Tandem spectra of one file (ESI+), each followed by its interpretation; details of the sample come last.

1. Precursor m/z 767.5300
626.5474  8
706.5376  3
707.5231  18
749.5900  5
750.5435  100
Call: Tentative composition C39H76NO13+. What was isolated is the M+1 isotope of that ion. tR 15.1 min.

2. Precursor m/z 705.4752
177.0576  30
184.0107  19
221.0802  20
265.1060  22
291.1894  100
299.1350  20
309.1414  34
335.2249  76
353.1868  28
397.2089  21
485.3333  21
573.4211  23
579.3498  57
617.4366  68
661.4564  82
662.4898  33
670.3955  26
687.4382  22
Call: Tentative composition C37H69O12+. A better scan would help confirm this. tR 14.4 min.

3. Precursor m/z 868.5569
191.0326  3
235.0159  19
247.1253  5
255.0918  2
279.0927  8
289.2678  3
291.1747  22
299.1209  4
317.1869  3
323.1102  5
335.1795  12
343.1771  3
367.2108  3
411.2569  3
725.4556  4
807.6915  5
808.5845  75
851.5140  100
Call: The ion is C43H82NO16+. A better scan would help confirm this. tR 14.9 min.

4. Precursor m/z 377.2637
233.1230  3
303.2307  100 "C20H31O2+ (loss of CH7NaO2)"
307.1635  22
331.2182  14
Call: Tentative composition C21H38NaO4+. A better scan would help confirm this. Confidence 0.75. tR 15.0 min.

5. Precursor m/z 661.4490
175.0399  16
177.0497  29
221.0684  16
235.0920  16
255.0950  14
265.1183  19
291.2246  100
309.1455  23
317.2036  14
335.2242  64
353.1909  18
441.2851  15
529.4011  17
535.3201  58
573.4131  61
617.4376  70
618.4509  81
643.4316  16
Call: Tentative composition C35H65O11+. A better scan would help confirm this. Some main peaks are unassigned, so the spectrum may be mixed. tR 14.4 min.

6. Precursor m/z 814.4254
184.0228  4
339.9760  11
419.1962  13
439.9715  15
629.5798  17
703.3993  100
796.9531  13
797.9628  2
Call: The ion is C51H60NO8+. Class: Benzene and substituted derivatives. A better scan would help confirm this. Confidence 0.93. tR 15.4 min.

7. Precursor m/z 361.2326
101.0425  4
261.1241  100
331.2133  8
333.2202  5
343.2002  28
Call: The ion is C20H34NaO4+. Another ion of the same compound would help confirm this. Some main peaks are unassigned, so the spectrum may be mixed. tR 14.8 min.

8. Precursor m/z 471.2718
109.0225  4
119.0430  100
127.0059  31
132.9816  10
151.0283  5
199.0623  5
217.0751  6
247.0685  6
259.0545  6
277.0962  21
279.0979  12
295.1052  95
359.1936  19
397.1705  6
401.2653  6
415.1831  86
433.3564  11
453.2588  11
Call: Tentative composition C28H39O6+. A better scan would help confirm this. Some main peaks are unassigned, so the spectrum may be mixed. tR 14.9 min.

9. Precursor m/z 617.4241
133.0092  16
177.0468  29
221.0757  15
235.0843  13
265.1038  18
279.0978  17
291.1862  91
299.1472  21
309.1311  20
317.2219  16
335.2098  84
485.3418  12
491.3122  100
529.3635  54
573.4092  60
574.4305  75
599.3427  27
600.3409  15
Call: The ion is C33H61O10+. A better scan would help confirm this. Some main peaks are unassigned, so the spectrum may be mixed. tR 14.5 min.

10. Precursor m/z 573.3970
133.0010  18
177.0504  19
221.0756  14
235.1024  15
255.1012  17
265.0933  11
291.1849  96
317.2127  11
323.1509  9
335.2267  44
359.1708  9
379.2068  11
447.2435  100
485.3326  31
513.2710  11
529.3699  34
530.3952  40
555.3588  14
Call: Tentative composition C31H57O9+. A better scan would help confirm this. Some main peaks are unassigned, so the spectrum may be mixed. tR 14.6 min.

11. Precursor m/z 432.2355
165.0048  6
166.0956  3
238.1941  2
279.1819  2
343.1533  3
344.0665  5
345.2292  8
361.3314  24
362.2248  9
372.2669  6
376.1539  3
385.4349  3
386.2774  4
387.2872  4
397.2592  3
414.4111  17
415.2101  100 "C24H31O6+ (loss of NH3)"
Call: Tentative composition C24H34NO6+. Confidence 0.54. tR 14.7 min.

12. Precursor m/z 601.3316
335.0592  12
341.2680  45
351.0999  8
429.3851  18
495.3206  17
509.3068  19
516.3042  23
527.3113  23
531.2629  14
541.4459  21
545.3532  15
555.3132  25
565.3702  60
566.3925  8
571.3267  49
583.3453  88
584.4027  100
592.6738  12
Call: The ion is C27H54O12P+. A better scan would help confirm this. Some main peaks are unassigned, so the spectrum may be mixed. tR 14.7 min.

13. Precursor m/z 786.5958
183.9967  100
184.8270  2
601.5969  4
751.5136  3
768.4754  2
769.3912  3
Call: Tentative composition C44H85NO8P+. Some main peaks are unassigned, so the spectrum may be mixed. tR 14.6 min.

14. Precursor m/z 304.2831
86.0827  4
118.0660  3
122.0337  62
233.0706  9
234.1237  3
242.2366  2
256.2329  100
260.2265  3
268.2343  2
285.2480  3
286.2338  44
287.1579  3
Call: Tentative composition C17H38NO3+. A better scan would help confirm this. Some main peaks are unassigned, so the spectrum may be mixed. tR 14.8 min.

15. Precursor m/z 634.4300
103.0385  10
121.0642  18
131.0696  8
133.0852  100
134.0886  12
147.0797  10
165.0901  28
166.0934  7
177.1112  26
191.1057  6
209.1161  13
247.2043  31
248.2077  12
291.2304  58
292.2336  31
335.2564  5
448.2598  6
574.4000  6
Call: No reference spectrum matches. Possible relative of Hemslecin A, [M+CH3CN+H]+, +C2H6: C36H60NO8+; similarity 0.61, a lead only. Formula: undetermined. Small ions: 133.0852 C6H13O3+, 131.0696 C6H11O3+, 121.0642 C8H9O+, 103.0385 C4H7O3+. Often a marker: 133.0852 (polyethylene glycol unit); isomers are possible. tR 14.5 min.

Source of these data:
Species: Homo sapiens
MS platform: LTQ Orbitrap Velos
Study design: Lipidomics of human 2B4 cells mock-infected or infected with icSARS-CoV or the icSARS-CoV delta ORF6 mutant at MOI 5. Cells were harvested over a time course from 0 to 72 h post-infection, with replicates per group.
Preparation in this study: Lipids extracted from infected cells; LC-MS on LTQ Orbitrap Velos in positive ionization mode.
Strain: 2B4
Method: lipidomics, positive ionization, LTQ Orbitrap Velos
Treatment: icSARS-CoV infection
Time: 0 h post-infection
Dose: MOI 5
Material: cells
Project: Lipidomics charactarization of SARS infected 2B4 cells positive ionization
Keywords: proteomics
